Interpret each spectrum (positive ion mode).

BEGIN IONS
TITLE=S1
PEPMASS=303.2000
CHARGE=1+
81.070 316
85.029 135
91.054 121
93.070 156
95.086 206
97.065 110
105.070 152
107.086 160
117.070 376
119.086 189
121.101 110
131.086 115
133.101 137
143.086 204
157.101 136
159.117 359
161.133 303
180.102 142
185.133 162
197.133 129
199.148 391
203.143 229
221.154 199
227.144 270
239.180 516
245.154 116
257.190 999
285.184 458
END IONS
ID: Low-mass fragments fit 95.086 C7H11+, 93.070 C7H9+, 91.054 C7H7+, 85.029 C4H5O2+, 81.070 C6H9+. Elutes at 180 s.

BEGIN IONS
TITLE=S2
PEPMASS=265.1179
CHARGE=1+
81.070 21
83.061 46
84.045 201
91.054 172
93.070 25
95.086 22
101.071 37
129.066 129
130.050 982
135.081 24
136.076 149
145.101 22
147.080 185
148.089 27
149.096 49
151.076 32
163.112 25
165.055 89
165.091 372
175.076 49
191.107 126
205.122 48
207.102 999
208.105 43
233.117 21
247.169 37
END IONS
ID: Likely Phenylacetylglutamine, NC(=O)CCC(NC(=O)Cc1ccccc1)C(=O)O (C13H16N2O4, [M+H]+). Class: Carboxylic acids and derivatives. A better scan would help confirm this. (p = 0.79). Elutes at 203 s.
Peaks: 207.102: C12H15O3+ | 191.107: C12H15O2+ | 175.076: C11H11O2+ | 165.091: C10H13O2+ | 165.055: C9H9O3+ | 149.096: C10H13O+ | 147.080: C10H11O+ | 136.076: C8H10NO+ | 130.050: C5H8NO3+ | 129.066: C5H9N2O2+ | 91.054: C7H7+ benzyl/tropylium | 84.045: C4H6NO+ | 83.061: C4H7N2+
Candidates for C13H16N2O4 [M+H]+, with the chance of each: Phenylacetylglutamine, NC(=O)CCC(NC(=O)Cc1ccccc1)C(=O)O (0.79) | none of these (0.21)

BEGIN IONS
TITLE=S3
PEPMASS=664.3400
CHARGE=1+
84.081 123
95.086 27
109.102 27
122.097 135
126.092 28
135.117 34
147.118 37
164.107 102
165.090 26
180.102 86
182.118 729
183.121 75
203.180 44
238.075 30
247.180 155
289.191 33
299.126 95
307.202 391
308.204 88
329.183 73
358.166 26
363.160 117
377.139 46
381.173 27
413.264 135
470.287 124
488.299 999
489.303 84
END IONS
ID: Low-mass fragments fit 122.097 C8H12N+, 84.081 C5H10N+. Elutes at 209 s.

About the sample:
Species: Homo sapiens
Acquired on: Q Exactive
Study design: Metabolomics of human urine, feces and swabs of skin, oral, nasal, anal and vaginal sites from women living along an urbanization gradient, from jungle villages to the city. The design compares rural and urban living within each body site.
Run details: method: C18 positive ESI, Q Exactive; clinical group: healthy; material: urine; extract: methanol
Title: Amerindians UrbanizationGradient
